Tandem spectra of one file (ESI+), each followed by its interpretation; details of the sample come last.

Scan(title=1, parent_mz=312.2017, precursor_charge="1+", masses=[57.0702, 67.0544, 71.0856, 73.0286, 81.0699, 87.0441, 89.0597, 91.0542, 95.0858, 105.0700, 107.0855, 109.1012, 133.0857, 135.0441, 149.0234, 161.0962, 192.9104, 220.9057, 221.0806, 222.0855, 239.1486, 248.9010, 266.9110, 267.1455, 288.9292, 290.0432, 312.2021], heights=[9, 3, 4, 7, 4, 4, 7, 100, 7, 4, 4, 5, 6, 4, 40, 3, 5, 4, 6, 4, 8, 13, 13, 3, 8, 6, 8], annotation=["C4H9+", "", "C5H11+", "C3H5O2+", "", "C4H7O2+", "C4H9O2+", "C7H7+", "C7H11+", "", "", "C8H13+", "C6H13O3+", "C8H7O2+", "", "", "", "", "", "", "C10H23O6+ (C3H7NO lost)", "", "", "", "", "", "precursor"])
Result: C13H30NO7+; most likely C13H26O7 as [M+NH4]+. No structure assigned. A better scan would help confirm this. Confidence 0.72. RT 2.0 min.

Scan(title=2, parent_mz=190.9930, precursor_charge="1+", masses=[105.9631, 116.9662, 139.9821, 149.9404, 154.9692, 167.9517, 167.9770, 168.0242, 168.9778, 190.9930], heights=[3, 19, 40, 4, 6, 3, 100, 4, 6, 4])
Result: Likely inorganic or metal-containing ion. Confidence 0.80. RT 2.0 min.

Scan(title=3, parent_mz=298.2223, precursor_charge="1+", masses=[57.0701, 59.0495, 69.0700, 71.0857, 81.0698, 83.0856, 87.0440, 89.0597, 95.0855, 97.1011, 103.0754, 109.1011, 133.0858, 147.1015, 192.0783, 194.0573, 195.1222, 197.0808, 209.0811, 223.0965, 235.0963, 251.0915, 253.1646, 256.2632, 263.0919, 281.1016, 293.0270, 298.2221], heights=[28, 24, 26, 22, 32, 25, 37, 45, 40, 24, 48, 30, 33, 19, 23, 79, 27, 45, 49, 28, 25, 61, 100, 26, 54, 25, 33, 40], annotation=["C4H9+", "C3H7O+", "C5H9+", "C5H11+", "C6H9+", "C6H11+", "C4H7O2+", "C4H9O2+", "C7H11+", "C7H13+", "C5H11O2+", "C8H13+", "C6H13O3+", "C7H15O3+", "", "", "C8H19O5+", "", "", "", "", "", "C11H25O6+ (C2H7N lost)", "", "", "", "", "precursor"])
Result: C13H32NO6+; most likely C13H28O6 as [M+NH4]+. No structure assigned. A better scan would help confirm this. Confidence 0.86. RT 2.0 min.

Scan(title=4, parent_mz=244.1542, precursor_charge="1+", masses=[57.0702, 69.0699, 70.0652, 81.0699, 84.0444, 85.0647, 86.0965, 89.0597, 95.0855, 97.1012, 99.0442, 101.0598, 107.0855, 109.0647, 109.1010, 113.0599, 123.0807, 125.0960, 129.0657, 132.1019, 143.1070, 167.1063, 197.1291, 198.1128, 198.1322, 209.1164, 226.1066, 226.1807], heights=[25, 19, 37, 25, 56, 22, 100, 26, 33, 17, 17, 17, 20, 23, 22, 24, 18, 22, 25, 45, 19, 18, 85, 23, 19, 21, 20, 41], annotation=["C4H9+", "C5H9+", "C4H8N+", "C6H9+", "C4H6NO+", "C5H9O+", "C5H12N+", "C4H9O2+", "C7H11+", "C7H13+", "C5H7O2+", "C5H9O2+", "C8H11+", "C7H9O+", "C8H13+", "C6H9O2+", "C8H11O+", "C8H13O+", "", "C6H14NO2+", "C8H15O2+", "C10H15O2+ (C2H7NO2 lost)", "", "C10H16NO3+ (C2H6O lost)", "", "C12H17O3+ (H2O + NH3 lost)", "", ""])
Result: Tentative composition C12H22NO4+. Confidence 0.81. RT 2.0 min.

Scan(title=5, parent_mz=262.1652, precursor_charge="1+", masses=[57.0701, 69.0700, 81.0335, 81.0700, 87.0440, 90.9766, 91.0542, 93.0698, 95.0854, 99.0439, 107.0856, 109.0649, 109.1010, 116.0703, 123.0807, 149.0232, 181.0492, 191.1074, 209.1177, 219.0175, 221.0771, 227.0913, 227.1275, 238.9283, 239.0384, 244.0933, 245.1380, 256.9398], heights=[60, 15, 77, 45, 100, 16, 56, 15, 47, 31, 28, 15, 16, 15, 37, 29, 60, 16, 51, 17, 67, 27, 34, 80, 37, 27, 44, 60], annotation=["C4H9+", "C5H9+", "C5H5O+", "C6H9+", "C4H7O2+", "", "C7H7+", "C7H9+", "C7H11+", "C5H7O2+", "C8H11+", "C7H9O+", "C8H13+", "", "C8H11O+", "", "", "C12H15O2+ (H9NO3 lost)", "C12H17O3+ (2 H2O + NH3 lost)", "", "", "", "C12H19O4+ (H2O + NH3 lost)", "", "", "", "C12H21O5+ (NH3 lost)", ""])
Result: C12H24NO5+; most likely C12H20O5 as [M+NH4]+. No structure assigned. Confidence 0.77. RT 2.0 min.

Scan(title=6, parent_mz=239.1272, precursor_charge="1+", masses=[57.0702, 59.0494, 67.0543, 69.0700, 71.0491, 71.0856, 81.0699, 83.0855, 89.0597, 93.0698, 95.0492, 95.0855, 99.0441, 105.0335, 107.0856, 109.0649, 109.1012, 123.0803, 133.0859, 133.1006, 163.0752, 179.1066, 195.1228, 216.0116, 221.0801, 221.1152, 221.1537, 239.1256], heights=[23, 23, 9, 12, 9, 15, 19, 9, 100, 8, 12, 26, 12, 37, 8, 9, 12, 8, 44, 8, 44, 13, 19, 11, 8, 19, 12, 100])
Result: Neutral losses: C2H4O2 to 179.1066. Ranked ion formulas (unconfirmed): C13H19O4+ (score 0.85, explains 83%). The first would be C13H18O4 as [M+H]+. Assuming C13H19O4+: main product ions: 179.1066 C11H15O2+, 163.0752 C10H11O2+, 133.1006 C10H13+, 133.0859 C6H13O3+, 123.0803 C8H11O+, 109.1012 C8H13+, 109.0649 C7H9O+, 107.0856 C8H11+, 105.0335 C7H5O+, 99.0441 C5H7O2+, 95.0855 C7H11+, 95.0492 C6H7O+, 93.0698 C7H9+, 89.0597 C4H9O2+, 83.0855 C6H11+, 81.0699 C6H9+, 71.0856 C5H11+, 71.0491 C4H7O+, 69.0700 C5H9+, 67.0543 C5H7+, 59.0494 C3H7O+, 57.0702 C4H9+. RT 2.1 min.

Scan(title=7, parent_mz=267.1205, precursor_charge="1+", masses=[57.0702, 69.0336, 69.0699, 71.0856, 73.0284, 81.0699, 87.0441, 89.0597, 95.0855, 99.0441, 109.0652, 109.1013, 123.0803, 125.0597, 133.0860, 153.0547, 185.0808, 209.1173, 216.8909, 234.9015, 234.9896, 241.0556, 244.8858, 245.0473, 249.0248, 249.1089, 249.1453, 267.1200], heights=[6, 5, 5, 4, 14, 6, 4, 17, 7, 6, 4, 4, 3, 5, 7, 10, 18, 7, 11, 8, 5, 4, 29, 4, 4, 4, 5, 100], annotation=["C4H9+", "C4H5O+", "C5H9+", "C5H11+", "C3H5O2+", "C6H9+", "C4H7O2+", "C4H9O2+", "C7H11+", "C5H7O2+", "C7H9O+", "C8H13+", "C8H11O+", "C7H9O2+", "C6H13O3+", "C8H9O3+", "C9H13O4+ (C3H7NaO lost)", "C12H17O3+ (H3NaO2 lost)", "", "", "", "", "", "", "", "C12H18NaO4+ (H2O lost)", "", "precursor"])
Result: C12H20NaO5+; most likely C12H20O5 as [M+Na]+. No structure assigned. A better scan would help confirm this. Confidence 0.79. RT 2.1 min.

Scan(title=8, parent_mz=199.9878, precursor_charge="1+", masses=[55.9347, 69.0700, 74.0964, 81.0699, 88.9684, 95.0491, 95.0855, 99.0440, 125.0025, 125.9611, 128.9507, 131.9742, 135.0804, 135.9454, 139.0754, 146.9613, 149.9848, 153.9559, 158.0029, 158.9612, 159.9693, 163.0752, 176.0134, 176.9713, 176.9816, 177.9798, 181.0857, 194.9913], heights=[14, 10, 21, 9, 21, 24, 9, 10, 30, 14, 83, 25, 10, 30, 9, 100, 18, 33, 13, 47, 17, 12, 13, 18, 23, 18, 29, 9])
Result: Likely iron adduct ion: FeC5H8N2O3+. Confidence 0.94. RT 2.1 min.

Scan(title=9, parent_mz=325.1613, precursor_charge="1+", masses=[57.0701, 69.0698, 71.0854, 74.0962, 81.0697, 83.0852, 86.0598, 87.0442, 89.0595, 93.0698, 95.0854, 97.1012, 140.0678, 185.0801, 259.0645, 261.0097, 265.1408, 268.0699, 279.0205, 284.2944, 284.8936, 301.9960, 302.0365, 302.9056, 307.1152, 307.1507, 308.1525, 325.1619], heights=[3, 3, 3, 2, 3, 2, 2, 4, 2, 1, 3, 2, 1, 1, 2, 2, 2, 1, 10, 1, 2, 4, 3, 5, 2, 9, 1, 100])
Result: Tentative composition C15H26NaO6+. A better scan would help confirm this. RT 2.1 min.

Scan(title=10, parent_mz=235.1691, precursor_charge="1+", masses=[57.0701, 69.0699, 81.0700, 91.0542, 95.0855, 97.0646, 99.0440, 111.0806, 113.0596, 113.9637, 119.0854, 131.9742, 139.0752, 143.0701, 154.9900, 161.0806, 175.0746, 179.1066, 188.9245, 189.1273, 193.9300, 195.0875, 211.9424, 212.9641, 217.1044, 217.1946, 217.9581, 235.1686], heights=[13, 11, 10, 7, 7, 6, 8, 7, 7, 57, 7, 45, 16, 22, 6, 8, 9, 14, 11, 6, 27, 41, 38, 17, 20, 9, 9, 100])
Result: C15H23O2+; most likely C15H22O2 as [M+H]+. No structure assigned. Much of the strong signal is not assigned to this ion. RT 2.1 min.

Scan(title=11, parent_mz=397.1466, precursor_charge="1+", masses=[104.1069, 140.0678, 167.0702, 184.0732, 185.0424, 185.0808, 234.0860, 235.0937, 236.0974, 345.1328, 367.1357, 397.1461], heights=[1, 1, 12, 1, 3, 1, 10, 12, 1, 1, 1, 100], annotation=["", "", "C9H11O3+", "", "C6H10NaO5+", "C9H13O4+", "C11H15NaO4+•", "C11H16NaO4+", "", "", "C16H24NaO8+ (CH2O lost)", "precursor"])
Result: [M+Na]+ of C17H26O9; a weak lead is Dihydrosyringin, COc1cc(CCCO)cc(OC)c1OC1OC(CO)C(O)C(O)C1O or something close to it. Confidence 0.51. RT 2.1 min.
Ranked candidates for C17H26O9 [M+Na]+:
Dihydrosyringin, COc1cc(CCCO)cc(OC)c1OC1OC(CO)C(O)C(O)C1O 0.41
none of these 0.59

Scan(title=12, parent_mz=227.0909, precursor_charge="1+", masses=[69.0700, 71.0493, 81.0699, 83.0855, 90.9766, 93.0699, 95.0855, 99.0441, 100.1121, 107.0856, 109.0648, 109.1012, 121.1013, 123.0804, 139.0756, 149.0961, 163.9402, 166.0625, 167.0702, 167.1060, 178.0624, 181.0857, 191.1064, 195.0653, 209.0806, 209.1149, 209.1650, 227.0902], heights=[11, 9, 10, 13, 17, 8, 14, 9, 57, 10, 9, 20, 10, 11, 14, 12, 10, 13, 100, 11, 42, 15, 9, 21, 51, 10, 13, 52], annotation=["C5H9+", "C4H7O+", "C6H9+", "C6H11+", "", "C7H9+", "C7H11+", "C5H7O2+", "", "C8H11+", "C7H9O+", "C8H13+", "C9H13+", "C8H11O+", "C8H11O2+ (C3H4O3 lost)", "C10H13O+ (CH2O4 lost)", "", "C9H10O3+•", "C9H11O3+ (C2H4O2 lost)", "", "C10H10O3+•", "C10H13O3+ (CH2O2 lost)", "", "C10H11O4+ (CH4O lost)", "C11H13O4+ (H2O lost)", "", "", "precursor"])
Result: C11H15O5+; most likely C11H14O5 as [M+H]+. No structure assigned. Confidence 0.77. RT 2.2 min.

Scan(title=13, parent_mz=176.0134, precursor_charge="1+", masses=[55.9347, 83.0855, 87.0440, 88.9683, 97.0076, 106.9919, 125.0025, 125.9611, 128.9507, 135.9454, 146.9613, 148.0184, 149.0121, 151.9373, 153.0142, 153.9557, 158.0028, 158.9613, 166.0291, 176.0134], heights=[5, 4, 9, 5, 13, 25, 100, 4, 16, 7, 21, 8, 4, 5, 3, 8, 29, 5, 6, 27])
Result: Neutral losses: H2O to 158.0028. RT 2.2 min.

Scan(title=14, parent_mz=240.1806, precursor_charge="1+", masses=[57.0702, 67.0543, 69.0700, 71.0491, 71.0855, 81.0699, 83.0854, 85.0645, 89.0596, 93.0697, 95.0491, 95.0855, 99.0441, 105.0337, 109.1013, 121.1010, 123.0805, 133.0859, 163.0750, 165.0913, 177.0911, 181.0851, 194.9431, 195.1229, 205.1222, 217.9598, 223.0958, 223.1329], heights=[29, 18, 24, 22, 24, 38, 24, 19, 100, 19, 22, 42, 42, 18, 23, 20, 24, 53, 21, 19, 18, 21, 23, 68, 17, 32, 19, 22], annotation=["C4H9+", "C5H7+", "C5H9+", "C4H7O+", "C5H11+", "C6H9+", "C6H11+", "C5H9O+", "C4H9O2+", "C7H9+", "C6H7O+", "C7H11+", "C5H7O2+", "", "C8H13+", "C9H13+", "C8H11O+", "", "", "", "", "", "", "C8H19O5+ (C2H7N lost)", "", "", "", ""])
Result: C10H26NO5+; most likely C10H22O5 as [M+NH4]+. No structure assigned. A better scan would help confirm this. Confidence 0.87. RT 2.2 min.
Ranked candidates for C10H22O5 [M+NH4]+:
3,6,9,12-Tetraoxatetradecan-1-ol, CCOCCOCCOCCOCCO 0.26
none of these 0.74

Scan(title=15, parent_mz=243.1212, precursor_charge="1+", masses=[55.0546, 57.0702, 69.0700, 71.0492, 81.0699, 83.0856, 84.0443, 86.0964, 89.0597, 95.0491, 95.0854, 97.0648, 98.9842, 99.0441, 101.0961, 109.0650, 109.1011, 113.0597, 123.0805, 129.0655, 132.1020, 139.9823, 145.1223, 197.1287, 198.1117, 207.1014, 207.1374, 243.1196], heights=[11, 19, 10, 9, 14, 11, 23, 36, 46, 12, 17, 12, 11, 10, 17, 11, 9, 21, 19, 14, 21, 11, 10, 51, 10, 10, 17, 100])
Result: Fragments with one fitting formula: 145.1223 C8H17O2+, 132.1020 C6H14NO2+, 123.0805 C8H11O+, 113.0597 C6H9O2+, 109.1011 C8H13+, 109.0650 C7H9O+, 101.0961 C6H13O+, 99.0441 C5H7O2+, 97.0648 C6H9O+, 95.0854 C7H11+, 95.0491 C6H7O+, 89.0597 C4H9O2+, 86.0964 C5H12N+, 84.0443 C4H6NO+, 83.0856 C6H11+, 81.0699 C6H9+, 71.0492 C4H7O+, 69.0700 C5H9+, 57.0702 C4H9+, 55.0546 C4H7+. Often a marker: 89.0597 (polyethylene glycol unit), 86.0964 (leucine or isoleucine immonium), 84.0443 (glutamate or glutamine fragment); isomers are possible. RT 2.2 min.

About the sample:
Mass spectrometer: Q Exactive
Sample: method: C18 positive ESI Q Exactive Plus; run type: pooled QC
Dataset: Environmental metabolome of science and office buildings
